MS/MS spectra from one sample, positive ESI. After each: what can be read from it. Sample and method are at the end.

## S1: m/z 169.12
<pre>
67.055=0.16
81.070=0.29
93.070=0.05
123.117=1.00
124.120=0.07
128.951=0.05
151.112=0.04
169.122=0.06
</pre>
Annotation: Fragments with one fitting formula: 93.070 C7H9+. No formula scored well. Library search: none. RT = 204 s

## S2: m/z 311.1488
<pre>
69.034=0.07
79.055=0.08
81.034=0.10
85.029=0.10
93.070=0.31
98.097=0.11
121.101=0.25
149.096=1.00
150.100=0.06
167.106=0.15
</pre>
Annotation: Fragments with one fitting formula: 149.096 C10H13O+, 121.101 C9H13+, 98.097 C6H12N+, 93.070 C7H9+, 85.029 C4H5O2+, 81.034 C5H5O+, 79.055 C6H7+. No formula scored well. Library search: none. RT = 208 s

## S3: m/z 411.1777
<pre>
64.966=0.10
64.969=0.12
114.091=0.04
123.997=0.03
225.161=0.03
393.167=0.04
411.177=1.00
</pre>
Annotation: Fragments with one fitting formula: 114.091 C6H12NO+. No formula scored well. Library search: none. RT = 221 s

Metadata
Sample origin: Euphorbiaceae
Acquired on: Q-Exactive Plus
Preparation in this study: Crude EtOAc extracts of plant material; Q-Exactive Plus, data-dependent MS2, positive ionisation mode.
This injection: material: plant crude extract; method: Q-Exactive Plus, ddMS2, positive mode; extract: ethyl acetate; setting: New Caledonia
Data set: New Caledonian Euphorbiaceae part1
